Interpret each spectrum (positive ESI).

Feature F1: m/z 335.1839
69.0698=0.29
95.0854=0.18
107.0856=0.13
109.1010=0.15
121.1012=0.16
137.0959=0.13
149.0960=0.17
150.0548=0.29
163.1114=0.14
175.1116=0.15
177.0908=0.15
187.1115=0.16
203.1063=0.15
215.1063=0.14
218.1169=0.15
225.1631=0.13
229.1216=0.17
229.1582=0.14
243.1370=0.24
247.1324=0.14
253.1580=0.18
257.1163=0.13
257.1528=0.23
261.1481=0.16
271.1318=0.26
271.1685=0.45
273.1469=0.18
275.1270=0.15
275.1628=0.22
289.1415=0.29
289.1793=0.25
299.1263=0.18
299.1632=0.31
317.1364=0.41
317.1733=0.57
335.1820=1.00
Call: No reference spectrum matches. No confident formula. Neutral losses: H2O to 317.1733, 2 H2O to 299.1632, C2H6O to 289.1415, CH2O2 + H2O to 271.1685. By mass alone: 163.1114 C11H15O+, 149.0960 C10H13O+, 137.0959 C9H13O+, 121.1012 C9H13+, 109.1010 C8H13+, 107.0856 C8H11+, 95.0854 C7H11+, 69.0698 C5H9+. Retention 15.4 min.

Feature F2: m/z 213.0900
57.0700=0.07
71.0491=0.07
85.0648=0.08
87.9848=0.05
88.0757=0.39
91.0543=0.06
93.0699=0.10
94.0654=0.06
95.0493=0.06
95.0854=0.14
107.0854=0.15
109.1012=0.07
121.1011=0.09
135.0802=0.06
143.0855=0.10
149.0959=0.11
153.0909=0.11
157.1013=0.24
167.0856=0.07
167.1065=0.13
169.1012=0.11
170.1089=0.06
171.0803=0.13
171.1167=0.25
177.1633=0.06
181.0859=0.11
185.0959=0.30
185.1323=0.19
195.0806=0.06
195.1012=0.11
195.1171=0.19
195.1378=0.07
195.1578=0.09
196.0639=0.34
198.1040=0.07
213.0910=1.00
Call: Tentative composition C14H13O2+. This scan alone may not settle the call. Retention 15.4 min.

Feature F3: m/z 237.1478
95.0854=0.02 <C7H11+>
98.0599=0.02
99.0440=0.02 <C5H7O2+>
107.0855=0.03 <C8H11+>
109.1011=0.02 <C8H13+>
119.0855=0.03 <C9H11+>
121.0647=0.02 <C8H9O+>
121.1009=0.03 <C9H13+>
128.0704=0.03
131.0854=0.02 <C10H11+>
133.1010=0.03 <C10H13+>
135.0803=0.03 <C9H11O+>
135.1167=0.02 <C10H15+>
137.0595=0.02 <C8H9O2+>
139.0751=0.02 <C8H11O2+>
145.1011=0.02 <C11H13+>
149.0960=0.03 <C10H13O+>
149.1322=0.03 <C11H17+>
151.1116=0.02 <C10H15O+>
153.0907=0.03 <C9H13O2+>
159.1167=0.17 <C12H15+>
161.0959=0.02 <C11H13O+>
163.0751=0.05 <C10H11O2+>
163.1114=0.02 <C11H15O+>
173.1322=0.04 <C13H17+>
177.0911=0.03 <C11H13O2+>
177.1271=0.13 <C12H17O+>
181.0857=0.11 <C10H13O3+>
191.1062=0.05 <C12H15O2+>
191.1427=0.07 <C13H19O+>
195.1376=0.02 <C12H19O2+>
201.1277=0.03 <C14H17O+>
219.1015=0.03
219.1376=0.15 <C14H19O2+>
222.0520=0.02
237.1480=1.00 <precursor>
Call: Ion C14H21O3+, likely [M+H]+ of C14H20O3; structure open. Estimated probability 0.87. Retention 15.4 min.

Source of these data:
Mass spectrometer: Q Exactive HF
Extract: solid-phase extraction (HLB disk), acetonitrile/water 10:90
Method: LC-HRMS Q Exactive HF, positive mode
Setting: river, Luxembourg monitoring
Material: river surface water
Data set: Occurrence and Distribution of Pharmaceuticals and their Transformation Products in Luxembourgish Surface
